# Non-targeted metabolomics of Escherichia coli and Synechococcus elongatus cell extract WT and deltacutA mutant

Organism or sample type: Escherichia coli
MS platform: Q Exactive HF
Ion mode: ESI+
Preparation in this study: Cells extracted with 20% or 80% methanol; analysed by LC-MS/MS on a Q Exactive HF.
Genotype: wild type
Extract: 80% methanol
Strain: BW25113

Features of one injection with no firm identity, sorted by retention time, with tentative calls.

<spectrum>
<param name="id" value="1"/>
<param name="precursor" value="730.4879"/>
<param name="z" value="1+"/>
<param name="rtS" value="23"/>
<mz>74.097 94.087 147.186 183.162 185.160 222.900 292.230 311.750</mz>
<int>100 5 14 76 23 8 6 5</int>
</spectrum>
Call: Low-mass fragments fit 74.097 C4H12N+. Candidate ion formulas, none certain: C42H68NO9+ (50% of fragment height).

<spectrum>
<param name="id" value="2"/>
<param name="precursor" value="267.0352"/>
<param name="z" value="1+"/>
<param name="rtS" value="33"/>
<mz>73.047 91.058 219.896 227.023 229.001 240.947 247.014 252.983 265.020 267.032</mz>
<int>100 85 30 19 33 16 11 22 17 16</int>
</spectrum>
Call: Reads as siloxane background ion. This scan alone may not settle the call. Confidence 0.93.

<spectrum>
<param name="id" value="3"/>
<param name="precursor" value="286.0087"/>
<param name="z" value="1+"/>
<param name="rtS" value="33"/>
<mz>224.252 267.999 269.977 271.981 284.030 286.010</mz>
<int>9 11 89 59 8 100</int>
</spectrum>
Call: Reads as inorganic or metal-containing ion. Confidence 0.80.

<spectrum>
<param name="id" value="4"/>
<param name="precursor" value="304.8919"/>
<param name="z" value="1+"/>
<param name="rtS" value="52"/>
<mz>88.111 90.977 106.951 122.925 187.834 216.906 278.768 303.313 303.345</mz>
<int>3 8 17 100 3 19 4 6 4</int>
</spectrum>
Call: Reads as inorganic or metal-containing ion. Confidence 0.80.

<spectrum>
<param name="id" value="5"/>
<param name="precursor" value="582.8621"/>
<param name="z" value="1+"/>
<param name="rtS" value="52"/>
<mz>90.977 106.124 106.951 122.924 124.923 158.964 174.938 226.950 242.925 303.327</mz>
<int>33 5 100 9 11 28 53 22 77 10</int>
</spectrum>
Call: Reads as inorganic or metal-containing ion. Confidence 0.80.

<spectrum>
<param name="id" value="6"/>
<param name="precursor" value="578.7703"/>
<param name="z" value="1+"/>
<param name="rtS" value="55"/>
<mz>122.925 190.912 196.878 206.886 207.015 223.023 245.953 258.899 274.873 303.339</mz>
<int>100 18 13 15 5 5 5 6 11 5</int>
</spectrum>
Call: Reads as inorganic or metal-containing ion. Confidence 0.80.

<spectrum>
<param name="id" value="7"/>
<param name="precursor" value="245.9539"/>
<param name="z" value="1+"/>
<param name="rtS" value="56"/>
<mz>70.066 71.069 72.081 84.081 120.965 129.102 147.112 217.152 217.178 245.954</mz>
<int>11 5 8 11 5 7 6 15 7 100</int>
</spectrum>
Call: Not annotated.

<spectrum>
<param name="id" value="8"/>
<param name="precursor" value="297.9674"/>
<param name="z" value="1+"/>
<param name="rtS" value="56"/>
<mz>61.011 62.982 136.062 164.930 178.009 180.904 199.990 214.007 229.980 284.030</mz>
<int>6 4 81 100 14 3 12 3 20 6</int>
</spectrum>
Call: Reads as salt cluster ion (C6H8NO6Na3K+). This scan alone may not settle the call. Confidence 0.93.

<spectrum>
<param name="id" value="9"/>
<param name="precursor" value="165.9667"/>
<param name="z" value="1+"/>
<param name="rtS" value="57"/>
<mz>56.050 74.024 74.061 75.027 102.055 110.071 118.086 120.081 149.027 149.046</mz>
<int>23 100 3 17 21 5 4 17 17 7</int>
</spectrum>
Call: No annotation.

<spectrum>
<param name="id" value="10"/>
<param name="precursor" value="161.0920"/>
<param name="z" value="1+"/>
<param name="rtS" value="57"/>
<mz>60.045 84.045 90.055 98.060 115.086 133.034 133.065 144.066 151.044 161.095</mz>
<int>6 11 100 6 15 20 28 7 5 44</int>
<annotation>"C2H6NO+" "C4H6NO+ (loss of C2H7NO2)" "C3H8NO2+ (loss of C3H5NO)" "C5H8NO+ (loss of CH5NO2)" "C5H11N2O+ (loss of CH2O2)" "" "" "C6H10NO3+ (loss of NH3)" "" ""</annotation>
</spectrum>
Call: Likely alanyl-L-alanine, CC(N)C(=O)NC(C)C(=O)O or a close isomer (C6H12N2O3, [M+H]+). Confidence 0.80.
Candidates for C6H12N2O3 [M+H]+, with the chance of each: alanyl-L-alanine, CC(N)C(=O)NC(C)C(=O)O: 80%; other: 20%

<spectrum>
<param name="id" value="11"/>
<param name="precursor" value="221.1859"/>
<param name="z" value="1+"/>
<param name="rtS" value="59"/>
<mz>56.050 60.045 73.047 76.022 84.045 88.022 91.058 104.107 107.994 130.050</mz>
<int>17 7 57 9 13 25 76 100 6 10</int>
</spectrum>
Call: Low-mass fragments fit 104.107 C5H14NO+.

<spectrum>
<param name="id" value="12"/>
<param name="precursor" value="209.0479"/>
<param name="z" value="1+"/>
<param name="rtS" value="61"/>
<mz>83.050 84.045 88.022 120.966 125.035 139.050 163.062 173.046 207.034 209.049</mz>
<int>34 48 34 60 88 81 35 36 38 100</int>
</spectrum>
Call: Low-mass fragments fit 83.050 C5H7O+.

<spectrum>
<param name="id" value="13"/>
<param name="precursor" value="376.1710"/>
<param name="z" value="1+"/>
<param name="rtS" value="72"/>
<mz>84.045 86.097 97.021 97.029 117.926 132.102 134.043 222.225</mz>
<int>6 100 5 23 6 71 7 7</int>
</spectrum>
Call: Candidate ion formulas, none certain: C15H26N3O8+ (65% of fragment height). The first would be C15H25N3O8 as [M+H]+. Assuming C15H26N3O8+: fragment formulas: 132.102 C6H14NO2+, 97.029 C5H5O2+, 86.097 C5H12N+, 84.045 C4H6NO+.

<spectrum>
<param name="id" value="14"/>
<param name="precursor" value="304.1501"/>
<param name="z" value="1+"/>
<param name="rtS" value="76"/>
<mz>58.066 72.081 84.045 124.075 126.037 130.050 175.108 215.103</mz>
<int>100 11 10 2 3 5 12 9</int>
<annotation>"C3H8N+" "C4H10N+" "C4H6NO+" "" "" "C5H8NO3+" "C7H15N2O3+" "C9H15N2O4+ (loss of C3H7NO2)"</annotation>
</spectrum>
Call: C12H22N3O6+; most likely C12H21N3O6 as [M+H]+. No structure assigned. This scan alone may not settle the call. Confidence 0.88.
Candidates for C12H21N3O6 [M+H]+, with the chance of each: gamma-Glu-Val-Gly, CC(C)C(NC(=O)CCC(N)C(=O)O)C(=O)NCC(=O)O: 16%; other: 84%

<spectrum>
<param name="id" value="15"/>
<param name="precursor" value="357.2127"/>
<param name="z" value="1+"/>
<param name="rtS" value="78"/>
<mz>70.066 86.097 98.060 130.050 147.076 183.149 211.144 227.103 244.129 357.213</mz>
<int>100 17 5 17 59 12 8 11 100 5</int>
<annotation>"C4H8N+" "C5H12N+" "C5H8NO+" "C5H8NO3+" "C5H11N2O3+" "C10H19N2O+" "C11H19N2O2+" "C10H15N2O4+" "C10H18N3O4+" "precursor"</annotation>
</spectrum>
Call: Tentatively Ile-Pro-Gln, CCC(C)C(N)C(=O)N1CCCC1C(=O)NC(CCC(N)=O)C(=O)O or a related isomer (C16H28N4O5, [M+H]+). Confidence 0.53.
Candidates for C16H28N4O5 [M+H]+, with the chance of each: Leu-Pro-Gln, CC(C)CC(N)C(=O)N1CCCC1C(=O)NC(CCC(N)=O)C(=O)O: 24%; Ile-Pro-Gln, CCC(C)C(N)C(=O)N1CCCC1C(=O)NC(CCC(N)=O)C(=O)O: 15%; other: 61%

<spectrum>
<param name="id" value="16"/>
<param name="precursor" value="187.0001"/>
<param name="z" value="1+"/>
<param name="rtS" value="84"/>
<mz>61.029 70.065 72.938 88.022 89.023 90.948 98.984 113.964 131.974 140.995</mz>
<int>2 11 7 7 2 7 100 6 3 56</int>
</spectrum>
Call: Precursor loses CH2O2 to 140.995.

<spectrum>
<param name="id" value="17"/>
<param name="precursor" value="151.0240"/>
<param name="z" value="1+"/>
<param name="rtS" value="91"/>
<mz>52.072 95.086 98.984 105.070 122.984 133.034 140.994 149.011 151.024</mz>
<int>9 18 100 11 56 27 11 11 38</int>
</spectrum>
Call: Reads as inorganic or metal-containing ion. This scan alone may not settle the call. Confidence 0.78.

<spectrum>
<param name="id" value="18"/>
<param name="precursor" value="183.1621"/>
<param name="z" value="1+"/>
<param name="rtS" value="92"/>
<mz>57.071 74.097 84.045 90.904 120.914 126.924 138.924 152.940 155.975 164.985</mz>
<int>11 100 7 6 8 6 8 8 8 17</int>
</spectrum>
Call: Low-mass fragments fit 74.097 C4H12N+.

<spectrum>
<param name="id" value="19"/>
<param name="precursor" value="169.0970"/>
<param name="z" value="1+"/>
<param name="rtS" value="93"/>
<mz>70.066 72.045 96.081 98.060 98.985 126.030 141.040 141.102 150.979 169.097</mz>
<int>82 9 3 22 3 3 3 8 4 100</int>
<annotation>"C4H8N+ pyrrolinium (proline/pyrrolidine immonium)" "C3H6NO+ (loss of C5H7NO)" "C6H10N+ (loss of C2H3NO2)" "C5H8NO+ (loss of C3H5NO)" "" "" "" "C7H13N2O+ (loss of CO)" "" "precursor"</annotation>
</spectrum>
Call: Likely Cyclo(-Ala-Pro), CC1N=C(O)C2CCCN2C1=O (C8H12N2O2, [M+H]+). Confidence 0.70.
Candidates for C8H12N2O2 [M+H]+, with the chance of each: Cyclo(-Ala-Pro), CC1N=C(O)C2CCCN2C1=O: 70%; other: 30%

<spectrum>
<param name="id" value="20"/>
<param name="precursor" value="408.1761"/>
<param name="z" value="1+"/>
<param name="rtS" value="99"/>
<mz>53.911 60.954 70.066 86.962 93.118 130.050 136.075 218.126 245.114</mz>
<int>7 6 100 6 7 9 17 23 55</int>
<annotation>"" "" "C4H8N+" "" "" "C5H8NO3+" "C8H10NO+" "" "C10H17N2O5+"</annotation>
</spectrum>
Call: Tentatively Tyr-Pro-Glu, NC(Cc1ccc(O)cc1)C(=O)N1CCCC1C(=O)NC(CCC(=O)O)C(=O)O or a related isomer (C19H25N3O7, [M+H]+). Confidence 0.51.
Candidates for C19H25N3O7 [M+H]+, with the chance of each: Tyr-Pro-Glu, NC(Cc1ccc(O)cc1)C(=O)N1CCCC1C(=O)NC(CCC(=O)O)C(=O)O: 36%; other: 64%

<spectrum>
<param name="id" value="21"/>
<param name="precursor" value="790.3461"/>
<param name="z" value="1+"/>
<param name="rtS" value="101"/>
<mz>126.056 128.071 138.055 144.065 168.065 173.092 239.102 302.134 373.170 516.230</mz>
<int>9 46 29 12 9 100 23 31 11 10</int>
<annotation>"C6H8NO2+" "C6H10NO2+" "C7H8NO2+" "C6H10NO3+" "C8H10NO3+" "C7H13N2O3+" "C9H13N5O3+•" "C12H20N3O6+" "" ""</annotation>
</spectrum>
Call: Tentatively CC(=O)NC1C2OCC(O2)C(O)C1OC(C)C(=O)NC(C)C(=O)NC(CCC(=O)NC(CCCC(N)C(=O)O)C(=O)NC(C)C(=O)NC(C)C(=O)O)C(=O)O or a related isomer (C32H51N7O16, [M+H]+). Confidence 0.50.
Candidates, with the chance of each: CC(=O)NC1C2OCC(O2)C(O)C1OC(C)C(=O)NC(C)C(=O)NC(CCC(=O)NC(CCCC(N)C(=O)O)C(=O)NC(C)C(=O)NC(C)C(=O)O)C(=O)O as [M+H]+: 12%; CC(=O)NC1C(O)OC(CO)C(O)C1OC(C)C(=O)NC(C)C(=O)NC(CCC(=O)NC(CCCC(N)C(=O)O)C(=O)NC(C)C(=O)NC(C)C(=O)O)C(=O)O as [M+H-H2O]+: 4%; other: 84%

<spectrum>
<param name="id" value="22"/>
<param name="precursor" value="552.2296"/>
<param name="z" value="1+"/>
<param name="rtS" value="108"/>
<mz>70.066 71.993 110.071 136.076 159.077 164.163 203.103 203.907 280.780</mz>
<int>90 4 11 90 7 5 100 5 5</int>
<annotation>"C4H8N+" "" "C5H8N3+" "C8H10NO+" "C6H11N2O3+" "" "C8H15N2O4+" "" ""</annotation>
</spectrum>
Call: Tentatively CC(NC(=O)C(N)CC(=O)O)C(=O)NC(Cc1ccc(O)cc1)C(=O)N1CCCC1C(=O)NC(CO)C(=O)O or a related isomer (C24H33N5O10, [M+H]+). Confidence 0.52.
Candidates for C24H33N5O10 [M+H]+, with the chance of each: CC(NC(=O)C(N)CC(=O)O)C(=O)NC(Cc1ccc(O)cc1)C(=O)N1CCCC1C(=O)NC(CO)C(=O)O: 24%; NCC(=O)NC(CCC(=O)O)C(=O)NC(Cc1ccc(O)cc1)C(=O)N1CCCC1C(=O)NC(CO)C(=O)O (in silico): 3%; other: 73%

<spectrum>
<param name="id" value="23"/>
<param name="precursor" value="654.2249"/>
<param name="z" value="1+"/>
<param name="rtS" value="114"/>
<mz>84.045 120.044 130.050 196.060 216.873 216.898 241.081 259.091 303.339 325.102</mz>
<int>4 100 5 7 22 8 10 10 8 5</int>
<annotation>"C4H6NO+" "C7H6NO+" "C5H8NO3+" "C9H10NO4+" "" "" "C10H13N2O5+" "C8H13N5O5+•" "" ""</annotation>
</spectrum>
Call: C27H36N5O14+; most likely C27H35N5O14 as [M+H]+. No structure assigned. Confidence 0.88.
Candidates for C27H35N5O14 [M+H]+, with the chance of each: Nc1ccc(C(=O)NC(CCC(=O)NC(CCC(=O)NC(CCC(=O)NC(CCC(=O)O)C(=O)O)C(=O)O)C(=O)O)C(=O)O)cc1 (in silico): 22%; other: 78%

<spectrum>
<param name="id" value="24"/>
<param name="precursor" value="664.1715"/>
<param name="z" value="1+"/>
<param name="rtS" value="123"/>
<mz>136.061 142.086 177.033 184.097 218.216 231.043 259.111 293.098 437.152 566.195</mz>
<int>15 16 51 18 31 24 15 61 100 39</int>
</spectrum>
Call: Precursor loses H3PO4 to 566.195. Low-mass fragments fit 142.086 C7H12NO2+, 136.061 C5H6N5+.

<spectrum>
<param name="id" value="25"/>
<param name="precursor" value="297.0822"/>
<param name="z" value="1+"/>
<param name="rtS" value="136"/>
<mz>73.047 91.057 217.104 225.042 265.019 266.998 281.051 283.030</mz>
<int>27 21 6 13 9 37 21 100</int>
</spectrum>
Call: Reads as iron adduct ion (FeC10H25O4S+). Confidence 0.68.

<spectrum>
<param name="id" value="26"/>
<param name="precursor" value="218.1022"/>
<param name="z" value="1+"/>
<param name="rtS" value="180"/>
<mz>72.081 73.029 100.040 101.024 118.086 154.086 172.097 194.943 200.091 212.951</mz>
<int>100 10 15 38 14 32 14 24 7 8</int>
<annotation>"C4H10N+ valine immonium" "C3H5O2+" "C4H6NO2+" "C4H5O3+ from *C(=O)CCC(=O)O" "C5H12NO2+ from *NC(C(=O)O)C(C)C" "C8H12NO2+ (loss of CH2O2 + H2O)" "C8H14NO3+ (loss of CH2O2)" "" "C9H14NO4+ (loss of H2O)" ""</annotation>
</spectrum>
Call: Likely 2-(3-carboxypropanoylamino)-3-methylbutanoic acid, CC(C)C(NC(=O)CCC(=O)O)C(=O)O (C9H15NO5, [M+H]+). Confidence 0.72.
Candidates for C9H15NO5 [M+H]+, with the chance of each: 2-(3-carboxypropanoylamino)-3-methylbutanoic acid, CC(C)C(NC(=O)CCC(=O)O)C(=O)O: 72%; other: 28%

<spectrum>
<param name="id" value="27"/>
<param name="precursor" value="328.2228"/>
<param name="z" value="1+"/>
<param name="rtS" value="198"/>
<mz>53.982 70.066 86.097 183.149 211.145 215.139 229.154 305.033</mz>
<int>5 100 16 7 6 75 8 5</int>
<annotation>"" "C4H8N+" "C5H12N+" "C10H19N2O+" "" "C10H19N2O3+" "" ""</annotation>
</spectrum>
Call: Tentatively CCC(C)C(NC(=O)C1CCCN1C(=O)C(N)C(C)C)C(=O)O or a related isomer (C16H29N3O4, [M+H]+). Confidence 0.52.
Candidates for C16H29N3O4 [M+H]+, with the chance of each: Ile-Pro-Val, CCC(C)C(N)C(=O)N1CCCC1C(=O)NC(C(=O)O)C(C)C: 28%; Leu-Pro-Val, CC(C)CC(N)C(=O)N1CCCC1C(=O)NC(C(=O)O)C(C)C: 10%; CCC(C)C(NC(=O)C1CCCN1C(=O)C(N)C(C)C)C(=O)O: 3%; other: 59%

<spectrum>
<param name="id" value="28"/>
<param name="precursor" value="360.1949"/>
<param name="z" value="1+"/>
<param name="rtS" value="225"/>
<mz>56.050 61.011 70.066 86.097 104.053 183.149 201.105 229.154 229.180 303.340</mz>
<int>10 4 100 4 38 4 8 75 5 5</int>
<annotation>"C3H6N+" "" "C4H8N+" "" "C4H10NS+" "" "C9H17N2OS+" "C11H21N2O3+" "C13H25O3+" ""</annotation>
</spectrum>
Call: C16H30N3O4S+; most likely C16H29N3O4S as [M+H]+. No structure assigned. Confidence 0.89.
Candidates for C16H29N3O4S [M+H]+, with the chance of each: Met-Pro-Leu, CSCCC(N)C(=O)N1CCCC1C(=O)NC(CC(C)C)C(=O)O: 20%; Met-Pro-Ile, CCC(C)C(NC(=O)C1CCCN1C(=O)C(N)CCSC)C(=O)O: 17%; other: 63%

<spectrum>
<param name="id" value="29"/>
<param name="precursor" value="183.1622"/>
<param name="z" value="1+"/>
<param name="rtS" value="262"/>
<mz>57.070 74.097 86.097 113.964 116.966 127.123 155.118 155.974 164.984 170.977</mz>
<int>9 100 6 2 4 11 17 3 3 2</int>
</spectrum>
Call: Low-mass fragments fit 127.123 C7H15N2+, 86.097 C5H12N+, 74.097 C4H12N+.

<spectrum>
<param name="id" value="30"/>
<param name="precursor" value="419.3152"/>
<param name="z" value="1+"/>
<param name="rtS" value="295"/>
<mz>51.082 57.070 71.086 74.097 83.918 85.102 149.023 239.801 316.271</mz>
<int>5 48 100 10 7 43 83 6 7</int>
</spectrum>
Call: Low-mass fragments fit 149.023 C8H5O3+, 85.102 C6H13+, 71.086 C5H11+.

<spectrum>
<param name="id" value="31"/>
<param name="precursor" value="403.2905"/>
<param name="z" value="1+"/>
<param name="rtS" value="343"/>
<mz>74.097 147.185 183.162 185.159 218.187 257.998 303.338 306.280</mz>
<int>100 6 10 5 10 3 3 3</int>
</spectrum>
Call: Low-mass fragments fit 74.097 C4H12N+. Candidate ion formulas, none certain: C19H39N4O5+ (62% of fragment height).

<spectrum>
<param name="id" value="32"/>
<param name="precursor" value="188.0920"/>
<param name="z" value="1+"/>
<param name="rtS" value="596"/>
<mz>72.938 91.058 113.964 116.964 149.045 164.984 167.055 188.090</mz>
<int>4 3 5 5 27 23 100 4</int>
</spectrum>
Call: Reads as siloxane background ion. Confidence 0.95.

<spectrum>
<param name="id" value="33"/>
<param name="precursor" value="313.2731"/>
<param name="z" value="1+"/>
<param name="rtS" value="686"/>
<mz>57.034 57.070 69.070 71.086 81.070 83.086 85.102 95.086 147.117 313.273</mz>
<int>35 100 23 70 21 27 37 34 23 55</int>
<annotation>"C3H5O+" "C4H9+" "C5H9+" "C5H11+" "C6H9+" "C6H11+" "C6H13+" "C7H11+" "C11H15+" "precursor"</annotation>
</spectrum>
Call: Likely the lipid MG 16:0 (C19H38O4, [M+H-H2O]+). Confidence 0.80.

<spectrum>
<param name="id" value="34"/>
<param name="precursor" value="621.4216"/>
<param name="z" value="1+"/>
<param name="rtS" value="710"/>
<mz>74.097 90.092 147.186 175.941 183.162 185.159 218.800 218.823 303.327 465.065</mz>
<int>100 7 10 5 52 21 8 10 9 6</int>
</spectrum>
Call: Low-mass fragments fit 90.092 C4H12NO+, 74.097 C4H12N+.
